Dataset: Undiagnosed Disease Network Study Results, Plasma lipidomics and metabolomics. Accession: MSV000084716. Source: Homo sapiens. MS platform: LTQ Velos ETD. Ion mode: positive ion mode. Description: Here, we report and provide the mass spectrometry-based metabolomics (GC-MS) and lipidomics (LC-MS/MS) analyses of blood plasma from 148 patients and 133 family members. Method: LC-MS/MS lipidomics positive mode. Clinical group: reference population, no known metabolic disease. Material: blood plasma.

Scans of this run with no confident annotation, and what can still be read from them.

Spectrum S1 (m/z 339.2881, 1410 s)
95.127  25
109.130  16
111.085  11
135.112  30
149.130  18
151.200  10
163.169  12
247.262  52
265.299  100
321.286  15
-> Composition C21H39O3+; not identified further. This scan alone may not settle the call.

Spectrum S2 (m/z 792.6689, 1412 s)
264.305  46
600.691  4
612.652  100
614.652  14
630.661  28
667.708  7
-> Composition C48H90NO7+; not identified further. This scan alone may not settle the call.

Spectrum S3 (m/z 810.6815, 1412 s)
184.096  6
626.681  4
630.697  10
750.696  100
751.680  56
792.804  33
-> Ion C48H92NO8+, likely [M+H]+ of C48H91NO8; structure open. This scan alone may not settle the call. (p = 0.82).
Fragment ions: m/z 184.096 C9H14NO3+; m/z 751.680 C47H91O6+

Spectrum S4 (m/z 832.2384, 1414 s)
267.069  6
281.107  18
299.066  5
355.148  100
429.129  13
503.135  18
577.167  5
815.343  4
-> Reads as siloxane background ion. This scan alone may not settle the call. (p = 0.93)

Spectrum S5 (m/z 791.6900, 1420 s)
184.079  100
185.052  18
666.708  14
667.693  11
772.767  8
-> Ion formula probably C45H94N2O6P+. The selected precursor is its M+2 isotope peak.

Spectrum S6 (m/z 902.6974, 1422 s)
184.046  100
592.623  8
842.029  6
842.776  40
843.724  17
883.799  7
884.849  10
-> Ion formula probably C54H97NO7P+. This scan alone may not settle the call.

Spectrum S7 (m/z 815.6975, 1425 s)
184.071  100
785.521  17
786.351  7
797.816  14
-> Composition C47H96N2O6P+; not identified further.

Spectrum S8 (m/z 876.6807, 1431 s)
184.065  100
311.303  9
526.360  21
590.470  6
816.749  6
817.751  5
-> Ion formula probably C52H95NO7P+. This scan alone may not settle the call. (p = 0.79).
Fragment ions: m/z 590.470 C36H65NO3P+

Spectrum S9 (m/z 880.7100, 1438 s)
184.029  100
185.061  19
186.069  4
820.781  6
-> Ion formula probably C52H99NO7P+. This scan alone may not settle the call.

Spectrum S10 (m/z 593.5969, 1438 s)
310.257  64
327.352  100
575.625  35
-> Ion formula probably C38H77N2O2+. This scan alone may not settle the call.

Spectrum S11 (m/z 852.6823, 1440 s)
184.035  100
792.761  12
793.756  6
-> Ion formula probably C50H95NO7P+.

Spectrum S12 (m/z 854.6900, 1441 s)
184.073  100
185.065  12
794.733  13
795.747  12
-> A weak lead: PC O-42:4, C50H94NO7P, [M+H]+. The selected precursor is its M+2 isotope peak. (p = 0.66)

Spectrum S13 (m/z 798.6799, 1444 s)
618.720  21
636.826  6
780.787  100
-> Composition C47H92NO8+; not identified further. This scan alone may not settle the call. Some main peaks are unassigned, so the spectrum may be mixed.

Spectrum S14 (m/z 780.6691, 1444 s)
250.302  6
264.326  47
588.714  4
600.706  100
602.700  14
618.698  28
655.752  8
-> Composition C47H90NO7+; not identified further. This scan alone may not settle the call. Some main peaks are unassigned, so the spectrum may be mixed.

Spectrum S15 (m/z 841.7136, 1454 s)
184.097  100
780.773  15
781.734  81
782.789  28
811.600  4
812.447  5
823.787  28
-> Ion C49H98N2O6P+, likely [M+H]+ of C49H97N2O6P; structure open.
